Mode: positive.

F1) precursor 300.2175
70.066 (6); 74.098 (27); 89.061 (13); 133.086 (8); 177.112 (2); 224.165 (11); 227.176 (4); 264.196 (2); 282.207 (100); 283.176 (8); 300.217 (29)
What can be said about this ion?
Best ion formula, uncertain: C16H30NO4+. This spectrum alone may not be enough to confirm it. Confidence 0.76. Retention 3.0 min.
Assigned peaks: 300.217 precursor | 282.207 C16H28NO3+ (H2O lost) | 224.165 C13H22NO2+ (C3H8O2 lost)

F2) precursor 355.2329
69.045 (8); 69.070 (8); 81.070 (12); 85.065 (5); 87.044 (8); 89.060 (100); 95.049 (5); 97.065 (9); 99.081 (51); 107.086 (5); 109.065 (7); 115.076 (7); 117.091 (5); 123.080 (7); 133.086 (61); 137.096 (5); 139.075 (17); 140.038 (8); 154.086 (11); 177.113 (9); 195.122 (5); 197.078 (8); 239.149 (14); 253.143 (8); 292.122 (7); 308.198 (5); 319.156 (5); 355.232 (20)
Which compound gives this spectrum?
Best ion formula, uncertain: C16H35O8+. This scan alone may not settle the call. Confidence 0.71. Retention 3.5 min.
Assigned peaks: 355.232 precursor | 253.143 C14H21O4+ (C2H14O4 lost) | 239.149 C10H23O6+ (C6H12O2 lost) | 195.122 C8H19O5+ (C8H16O3 lost) | 177.113 C8H17O4+ (C8H18O4 lost) | 139.075 C8H11O2+ | 137.096 C9H13O+ | 133.086 C6H13O3+ | 123.080 C8H11O+ | 117.091 C6H13O2+ | 115.076 C6H11O2+ | 109.065 C7H9O+ | 107.086 C8H11+ | 99.081 C6H11O+ | 97.065 C6H9O+ | 95.049 C6H7O+ | 89.060 C4H9O2+ | 87.044 C4H7O2+ | 85.065 C5H9O+ | 81.070 C6H9+ | 69.070 C5H9+

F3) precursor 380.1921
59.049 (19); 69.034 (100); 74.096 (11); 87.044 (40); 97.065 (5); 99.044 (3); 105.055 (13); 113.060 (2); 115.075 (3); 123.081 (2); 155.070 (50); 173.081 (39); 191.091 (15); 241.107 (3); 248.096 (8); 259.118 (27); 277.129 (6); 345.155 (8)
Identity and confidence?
[M+NH4]+ of C16H26O9; best candidate, uncertain: CC(O)CC(=O)OC(C)CC(=O)OC(C)CC(=O)OC(C)CC(=O)O. Confidence 0.57. Retention 4.7 min.
Assigned peaks: 345.155 C16H25O8+ (H2O + NH3 lost) | 277.129 C12H21O7+ (C4H9NO2 lost) | 259.118 C12H19O6+ (C4H11NO3 lost) | 191.091 C8H15O5+ (C8H15NO4 lost) | 173.081 C8H13O4+ | 155.070 C8H11O3+ | 105.055 C4H9O3+ | 97.065 C6H9O+ | 87.044 C4H7O2+ | 69.034 C4H5O+ | 59.049 C3H7O+
Structure candidates for C16H26O9 [M+NH4]+, most likely first: CC(O)CC(=O)OC(C)CC(=O)OC(C)CC(=O)OC(C)CC(=O)O (57%) | CCC(O)C(=O)OC(CC)C(=O)OC(CC)C(=O)OC(CC)C(=O)O (5%) | other (38%)

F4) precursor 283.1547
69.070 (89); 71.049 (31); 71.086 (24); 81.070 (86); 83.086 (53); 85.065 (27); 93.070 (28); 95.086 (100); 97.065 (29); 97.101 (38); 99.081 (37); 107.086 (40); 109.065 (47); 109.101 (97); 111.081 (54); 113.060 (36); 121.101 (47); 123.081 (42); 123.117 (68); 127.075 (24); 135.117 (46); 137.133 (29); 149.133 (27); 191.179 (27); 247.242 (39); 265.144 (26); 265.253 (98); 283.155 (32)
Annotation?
C15H23O5+; most likely C15H22O5 as [M+H]+. No structure assigned. Confidence 0.75. Retention 5.1 min.
Assigned peaks: 283.155 precursor | 265.144 C15H21O4+ (H2O lost) | 149.133 C11H17+ (C4H6O5 lost) | 137.133 C10H17+ (C5H6O5 lost) | 135.117 C10H15+ (C5H8O5 lost) | 127.075 C7H11O2+ (C8H12O3 lost) | 123.117 C9H15+ (C6H8O5 lost) | 123.081 C8H11O+ (C7H12O4 lost) | 121.101 C9H13+ (C6H10O5 lost) | 113.060 C6H9O2+ (C9H14O3 lost) | 111.081 C7H11O+ (C8H12O4 lost) | 109.101 C8H13+ (C7H10O5 lost) | 109.065 C7H9O+ (C8H14O4 lost) | 107.086 C8H11+ (C7H12O5 lost) | 99.081 C6H11O+ (C9H12O4 lost) | 97.101 C7H13+ (C8H10O5 lost) | 97.065 C6H9O+ (C9H14O4 lost) | 95.086 C7H11+ (C8H12O5 lost) | 93.070 C7H9+ (C8H14O5 lost) | 85.065 C5H9O+ (C10H14O4 lost) | 83.086 C6H11+ | 81.070 C6H9+ | 71.086 C5H11+ | 71.049 C4H7O+ | 69.070 C5H9+

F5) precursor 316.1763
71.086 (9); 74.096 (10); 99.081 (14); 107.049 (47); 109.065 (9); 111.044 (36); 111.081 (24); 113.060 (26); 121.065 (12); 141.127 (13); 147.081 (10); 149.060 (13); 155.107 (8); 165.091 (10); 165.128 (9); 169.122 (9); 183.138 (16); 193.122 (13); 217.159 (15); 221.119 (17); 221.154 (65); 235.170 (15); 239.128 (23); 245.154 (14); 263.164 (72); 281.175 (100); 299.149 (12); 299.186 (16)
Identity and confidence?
Best ion formula, uncertain: C15H26NO6+. Confidence 0.65. Retention 5.2 min.
Assigned peaks: 299.149 C15H23O6+ (NH3 lost) | 239.128 C13H19O4+ (C2H7NO2 lost) | 221.154 C14H21O2+ (CH5NO4 lost) | 193.122 C12H17O2+ (C3H9NO4 lost) | 183.138 C11H19O2+ (C4H7NO4 lost) | 169.122 C10H17O2+ (C5H9NO4 lost) | 165.128 C11H17O+ (C4H9NO5 lost) | 165.091 C10H13O2+ (C5H13NO4 lost) | 155.107 C9H15O2+ (C6H11NO4 lost) | 149.060 C9H9O2+ (C6H17NO4 lost) | 147.081 C10H11O+ (C5H15NO5 lost) | 141.127 C9H17O+ (C6H9NO5 lost) | 121.065 C8H9O+ (C7H17NO5 lost) | 113.060 C6H9O2+ | 111.081 C7H11O+ | 111.044 C6H7O2+ | 109.065 C7H9O+ | 107.049 C7H7O+ | 99.081 C6H11O+ | 71.086 C5H11+

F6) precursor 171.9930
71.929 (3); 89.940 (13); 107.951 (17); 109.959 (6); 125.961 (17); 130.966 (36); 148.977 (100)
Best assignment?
Likely inorganic or metal-containing ion. Confidence 0.80. Retention 13.5 min.

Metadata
Study organism: Cyanobacteria
Mass spectrometer: Q Exactive
Study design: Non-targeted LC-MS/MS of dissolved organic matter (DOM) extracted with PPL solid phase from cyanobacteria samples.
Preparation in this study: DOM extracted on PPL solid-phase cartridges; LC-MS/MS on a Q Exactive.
Material: dissolved organic matter PPL extract
Extract: PPL solid phase extraction
Dataset: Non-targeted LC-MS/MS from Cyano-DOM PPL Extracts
Tags: DOM, Cyanobacteria, Non-Targted MS/MS, Environmental Metabolomics
